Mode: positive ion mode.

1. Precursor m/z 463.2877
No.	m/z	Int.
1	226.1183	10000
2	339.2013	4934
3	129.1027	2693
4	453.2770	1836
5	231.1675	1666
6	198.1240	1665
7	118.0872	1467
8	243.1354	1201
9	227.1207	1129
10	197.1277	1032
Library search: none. No formula scored well. By mass alone: 129.1027 C6H13N2O+. Retention 4.5 min.

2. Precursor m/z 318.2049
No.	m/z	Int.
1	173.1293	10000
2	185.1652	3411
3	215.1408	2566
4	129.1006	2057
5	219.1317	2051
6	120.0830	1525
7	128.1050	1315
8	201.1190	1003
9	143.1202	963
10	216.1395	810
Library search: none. No formula scored well. Retention 2.2 min.

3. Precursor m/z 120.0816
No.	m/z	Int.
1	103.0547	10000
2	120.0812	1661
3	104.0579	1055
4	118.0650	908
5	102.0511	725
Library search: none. No formula scored well. Mass differences fit NH3 to 103.0547. By mass alone: 118.0650 C8H8N+, 103.0547 C8H7+. Retention 2.5 min.

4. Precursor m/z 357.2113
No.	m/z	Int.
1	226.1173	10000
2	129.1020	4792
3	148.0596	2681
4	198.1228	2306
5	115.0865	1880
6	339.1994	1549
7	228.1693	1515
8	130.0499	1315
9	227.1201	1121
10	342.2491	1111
C16H29N4O5+; most likely C16H28N4O5 as [M+H]+. No structure assigned. Retention 3.8 min.

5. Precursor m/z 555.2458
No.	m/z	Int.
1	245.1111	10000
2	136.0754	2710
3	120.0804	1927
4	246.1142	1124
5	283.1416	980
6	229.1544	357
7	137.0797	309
Ion formula C28H35N4O8+; adduct and structure open. Retention 4.2 min.

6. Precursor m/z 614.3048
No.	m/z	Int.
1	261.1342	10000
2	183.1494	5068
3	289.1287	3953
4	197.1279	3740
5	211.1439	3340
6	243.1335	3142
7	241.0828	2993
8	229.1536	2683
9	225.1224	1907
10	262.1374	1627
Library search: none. Tentative formulas, best first: C30H45N3NaO9+ (90% of fragment height). Retention 6.1 min.

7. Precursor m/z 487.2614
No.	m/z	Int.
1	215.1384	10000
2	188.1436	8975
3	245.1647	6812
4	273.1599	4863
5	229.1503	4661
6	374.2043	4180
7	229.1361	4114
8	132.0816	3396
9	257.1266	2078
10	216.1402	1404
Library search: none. No formula scored well. By mass alone: 132.0816 C9H10N+. Retention 6.0 min.

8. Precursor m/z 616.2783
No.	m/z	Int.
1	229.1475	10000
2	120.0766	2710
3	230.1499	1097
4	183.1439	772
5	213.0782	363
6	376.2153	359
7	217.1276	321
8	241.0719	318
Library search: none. Tentative formulas, best first: C33H41F3N3O3S+ (94% of fragment height). Retention 5.9 min.

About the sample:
Organism or sample type: Staphylococcus aureus
Instrument: maXis
Sample: strain: JE2; material: culture XAD16 extract; method: C18 reversed phase, maXis Q-TOF, ESI positive; medium: BHI with XAD16; setting: anaerobic; treatment: monoculture; extract: methanol-water (4:1)
Data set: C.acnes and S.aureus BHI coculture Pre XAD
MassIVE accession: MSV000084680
